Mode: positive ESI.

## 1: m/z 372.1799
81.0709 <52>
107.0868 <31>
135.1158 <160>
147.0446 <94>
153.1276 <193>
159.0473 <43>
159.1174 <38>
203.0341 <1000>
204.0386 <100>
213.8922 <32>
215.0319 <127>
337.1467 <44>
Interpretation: Likely formula C21H22O5 ([M+NH4]+, ion C21H26NO5+). A better scan would help confirm this. Retention 403 s.
Assigned peaks: 135.1158 C10H15+; 147.0446 C9H7O2+; 153.1276 C10H17O+; 203.0341 C11H7O4+
Ranked candidates for C21H22O5 [M+NH4]+: Notopterol, CC(C)=CC(O)CC(C)=CCOc1c2ccoc2cc2oc(=O)ccc12, p=0.11; Lansiumarin C, C=C(C)C(O)CCC(C)=CCOc1c2occc2cc2ccc(=O)oc12, p=0.04; CC(=CCOc1c2ccoc2cc2oc(=O)ccc12)CC=CC(C)(C)O, p=0.03; other, p=0.82

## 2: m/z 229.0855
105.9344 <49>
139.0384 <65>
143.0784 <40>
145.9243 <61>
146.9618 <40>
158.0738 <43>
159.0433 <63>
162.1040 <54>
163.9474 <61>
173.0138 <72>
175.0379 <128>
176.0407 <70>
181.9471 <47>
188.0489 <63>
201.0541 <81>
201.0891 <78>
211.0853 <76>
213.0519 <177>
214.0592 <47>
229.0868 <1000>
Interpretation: Ion formula probably C14H13O3+. Retention 373 s.

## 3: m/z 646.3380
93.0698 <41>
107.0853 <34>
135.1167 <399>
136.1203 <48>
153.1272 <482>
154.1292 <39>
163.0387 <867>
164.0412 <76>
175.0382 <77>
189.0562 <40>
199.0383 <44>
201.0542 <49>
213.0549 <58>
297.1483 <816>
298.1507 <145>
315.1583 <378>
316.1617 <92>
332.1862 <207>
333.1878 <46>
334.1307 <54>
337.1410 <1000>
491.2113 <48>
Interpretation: Likely formula C19H22O4 ([2M+NH4]+, ion C38H48NO8+). This ion alone may not settle the call. Retention 371 s.
Assigned peaks: 93.0698 C7H9+; 135.1167 C10H15+; 153.1272 C10H17O+; 163.0387 C9H7O3+; 175.0382 C10H7O3+; 199.0383 C12H7O3+; 201.0542 C12H9O3+; 213.0549 C13H9O3+; 297.1483 C19H21O3+; 315.1583 C19H23O4+; 332.1862 C19H26NO4+

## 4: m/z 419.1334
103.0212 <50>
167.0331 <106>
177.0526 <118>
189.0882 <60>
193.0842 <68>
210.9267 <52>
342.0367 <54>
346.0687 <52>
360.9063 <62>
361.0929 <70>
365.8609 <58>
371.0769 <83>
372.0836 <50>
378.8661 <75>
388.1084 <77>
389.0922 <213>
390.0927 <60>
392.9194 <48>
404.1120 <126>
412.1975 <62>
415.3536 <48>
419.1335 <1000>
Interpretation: Likely formula C21H22O9 ([M+H]+, ion C21H23O9+). Retention 379 s.

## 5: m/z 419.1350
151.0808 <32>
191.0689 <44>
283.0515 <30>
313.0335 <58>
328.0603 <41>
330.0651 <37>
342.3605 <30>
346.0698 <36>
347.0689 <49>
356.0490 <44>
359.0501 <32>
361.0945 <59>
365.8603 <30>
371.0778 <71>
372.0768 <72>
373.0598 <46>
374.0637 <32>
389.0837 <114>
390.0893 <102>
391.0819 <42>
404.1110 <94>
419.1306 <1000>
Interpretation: Ion formula C21H23O9+; adduct and structure open. A better scan would help confirm this. Retention 377 s.

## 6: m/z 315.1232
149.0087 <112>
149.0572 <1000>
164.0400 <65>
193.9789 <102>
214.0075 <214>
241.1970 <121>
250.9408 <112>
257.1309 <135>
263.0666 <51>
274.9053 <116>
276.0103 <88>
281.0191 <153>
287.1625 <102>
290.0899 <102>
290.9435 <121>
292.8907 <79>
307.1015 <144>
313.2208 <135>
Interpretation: Ion formula probably C18H19O5+. A better scan would help confirm this. Some main peaks are unassigned, so the spectrum may be mixed. Retention 430 s.

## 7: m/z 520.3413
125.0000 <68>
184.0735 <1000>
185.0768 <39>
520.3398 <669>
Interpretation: Likely formula C26H50NO7P ([M+H]+, ion C26H51NO7P+). Likely class: Glycerophospholipids. A better scan would help confirm this. Retention 410 s.
Assigned peaks: 125.0000 C2H6O4P+; 184.0735 C5H15NO4P+; 520.3398 C26H51NO7P+ precursor

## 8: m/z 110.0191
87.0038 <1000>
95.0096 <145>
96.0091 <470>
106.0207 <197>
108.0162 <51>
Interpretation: Probably not a sample metabolite as such: magnesium adduct ion, MgC2H7O2Na+. A better scan would help confirm this. Retention 393 s.

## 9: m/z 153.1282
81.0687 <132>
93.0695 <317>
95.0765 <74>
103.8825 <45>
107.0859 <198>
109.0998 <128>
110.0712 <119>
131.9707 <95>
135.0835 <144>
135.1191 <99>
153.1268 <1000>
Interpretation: Mass differences fit C2H6O to 107.0859. Fragments with one fitting formula: 107.0859 C8H11+, 93.0695 C7H9+. Retention 401 s.

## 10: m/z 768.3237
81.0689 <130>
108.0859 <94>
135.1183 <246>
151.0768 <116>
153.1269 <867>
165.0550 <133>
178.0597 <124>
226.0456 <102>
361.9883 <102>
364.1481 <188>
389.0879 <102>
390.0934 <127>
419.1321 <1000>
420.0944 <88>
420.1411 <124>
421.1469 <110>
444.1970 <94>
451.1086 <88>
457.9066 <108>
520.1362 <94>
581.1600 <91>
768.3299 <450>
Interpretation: Fragments with one fitting formula: 153.1269 C10H17O+. Retention 390 s.

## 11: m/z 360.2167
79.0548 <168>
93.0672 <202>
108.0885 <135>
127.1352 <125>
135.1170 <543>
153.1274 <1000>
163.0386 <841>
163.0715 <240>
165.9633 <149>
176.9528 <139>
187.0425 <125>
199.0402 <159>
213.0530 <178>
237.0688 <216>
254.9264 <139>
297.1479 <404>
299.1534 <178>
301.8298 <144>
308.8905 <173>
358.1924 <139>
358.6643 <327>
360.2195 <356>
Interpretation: Ion formula C21H30NO4+; adduct and structure open. Retention 372 s.

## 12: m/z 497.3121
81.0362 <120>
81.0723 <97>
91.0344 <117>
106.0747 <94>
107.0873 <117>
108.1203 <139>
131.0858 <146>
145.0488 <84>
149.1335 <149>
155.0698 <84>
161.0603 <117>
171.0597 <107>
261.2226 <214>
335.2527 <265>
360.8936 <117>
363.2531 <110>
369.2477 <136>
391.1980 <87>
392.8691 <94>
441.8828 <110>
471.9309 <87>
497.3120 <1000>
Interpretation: Ion formula C27H45O8+; adduct and structure open. A better scan would help confirm this. Retention 412 s.

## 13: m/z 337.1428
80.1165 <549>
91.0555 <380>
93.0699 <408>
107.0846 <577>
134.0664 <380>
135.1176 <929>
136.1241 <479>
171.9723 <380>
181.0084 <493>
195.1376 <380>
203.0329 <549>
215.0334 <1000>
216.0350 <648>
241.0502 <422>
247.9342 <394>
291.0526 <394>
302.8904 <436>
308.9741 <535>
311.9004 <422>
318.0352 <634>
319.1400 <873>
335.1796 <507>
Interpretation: Ion formula probably C21H21O4+. Retention 403 s.

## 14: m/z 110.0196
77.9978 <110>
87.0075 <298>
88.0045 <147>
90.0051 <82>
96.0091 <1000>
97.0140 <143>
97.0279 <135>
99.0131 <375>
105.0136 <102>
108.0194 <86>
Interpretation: Probably not a sample metabolite as such: magnesium adduct ion, MgC2H7O2Na+. A better scan would help confirm this. Retention 395 s.

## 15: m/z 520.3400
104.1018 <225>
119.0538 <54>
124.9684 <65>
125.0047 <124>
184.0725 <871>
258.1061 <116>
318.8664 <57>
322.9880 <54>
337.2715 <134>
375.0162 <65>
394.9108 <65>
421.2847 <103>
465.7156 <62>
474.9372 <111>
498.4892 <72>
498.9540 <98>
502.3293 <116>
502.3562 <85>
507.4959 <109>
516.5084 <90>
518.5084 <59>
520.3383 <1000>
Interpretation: Likely the lipid LPC 18:2 (C26H50NO7P, [M+H]+). Retention 419 s.
Assigned peaks: 184.0725 C5H15NO4P+; 421.2847 C25H42O3P+ loss of CH9NO4; 502.3293 C26H49NO6P+ loss of H2O; 520.3383 C26H51NO7P+ precursor

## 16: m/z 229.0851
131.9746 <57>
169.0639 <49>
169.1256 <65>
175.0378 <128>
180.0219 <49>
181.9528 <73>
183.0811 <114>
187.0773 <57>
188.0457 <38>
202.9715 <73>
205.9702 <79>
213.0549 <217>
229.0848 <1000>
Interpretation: Ion formula probably C14H13O3+. Retention 397 s.
Assigned peaks: 169.0639 C12H9O+ loss of C2H4O2; 175.0378 C10H7O3+ loss of C4H6; 183.0811 C13H11O+ loss of CH2O2; 188.0457 C11H8O3+•; 213.0549 C13H9O3+ loss of CH4; 229.0848 C14H13O3+ precursor
Ranked candidates: Marmesin, CC(C)(O)C1Cc2cc3ccc(=O)oc3cc2O1 as [M+H-H2O]+, p=0.30; Seselin, CC1(C)C=Cc2c(ccc3ccc(=O)oc23)O1 as [M+H]+, p=0.06; other, p=0.64

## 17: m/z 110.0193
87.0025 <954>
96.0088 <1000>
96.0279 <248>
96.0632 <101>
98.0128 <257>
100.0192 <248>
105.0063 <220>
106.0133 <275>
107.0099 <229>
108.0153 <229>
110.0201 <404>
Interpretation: Probably not a sample metabolite as such: magnesium adduct ion, MgC2H7O2Na+. A better scan would help confirm this. Retention 380 s.

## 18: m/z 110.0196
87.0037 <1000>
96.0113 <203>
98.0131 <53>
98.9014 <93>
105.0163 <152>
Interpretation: Probably not a sample metabolite as such: magnesium adduct ion, MgC2H7O2Na+. A better scan would help confirm this. Retention 386 s.

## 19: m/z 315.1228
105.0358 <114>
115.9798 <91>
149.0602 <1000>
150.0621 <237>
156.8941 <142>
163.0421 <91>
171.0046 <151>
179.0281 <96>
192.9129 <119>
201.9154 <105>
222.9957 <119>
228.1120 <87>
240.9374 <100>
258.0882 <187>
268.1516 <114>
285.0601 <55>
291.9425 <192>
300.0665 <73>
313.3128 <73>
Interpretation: [M+H]+ of C18H18O5; best candidate, uncertain: Diethylene glycol dibenzoate, O=C(OCCOCCOC(=O)c1ccccc1)c1ccccc1. Retention 424 s.

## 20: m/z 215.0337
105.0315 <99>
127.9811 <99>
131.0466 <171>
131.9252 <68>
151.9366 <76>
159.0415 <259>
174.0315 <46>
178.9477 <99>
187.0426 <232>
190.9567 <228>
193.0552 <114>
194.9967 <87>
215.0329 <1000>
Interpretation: Ion formula probably C12H7O4+. Retention 403 s.

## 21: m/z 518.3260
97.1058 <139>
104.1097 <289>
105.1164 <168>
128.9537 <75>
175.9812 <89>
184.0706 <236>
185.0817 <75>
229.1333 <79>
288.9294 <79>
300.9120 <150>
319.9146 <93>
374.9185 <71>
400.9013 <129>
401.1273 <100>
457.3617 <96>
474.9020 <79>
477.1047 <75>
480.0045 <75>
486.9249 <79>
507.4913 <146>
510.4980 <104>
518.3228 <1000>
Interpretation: Ion formula C26H49NO7P+; adduct and structure open. A better scan would help confirm this. Retention 392 s.

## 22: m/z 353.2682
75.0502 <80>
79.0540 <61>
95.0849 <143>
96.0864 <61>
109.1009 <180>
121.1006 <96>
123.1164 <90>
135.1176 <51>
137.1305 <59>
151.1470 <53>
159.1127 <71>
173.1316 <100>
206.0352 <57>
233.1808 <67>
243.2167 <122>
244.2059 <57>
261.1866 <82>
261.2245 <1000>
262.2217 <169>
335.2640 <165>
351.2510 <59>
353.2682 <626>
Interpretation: Ion formula C21H37O4+; adduct and structure open. Some main peaks are unassigned, so the spectrum may be mixed. Retention 413 s.

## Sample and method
Organism or sample type: Citrus sinensis
Acquired on: maXis 4G
Preparation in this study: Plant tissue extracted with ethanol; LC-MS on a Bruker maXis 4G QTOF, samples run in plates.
Hlb disease rating: 3
Strain: Ruby Red
Material: Leaf
Genotype: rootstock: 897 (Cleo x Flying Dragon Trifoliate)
Health: Sick
Project: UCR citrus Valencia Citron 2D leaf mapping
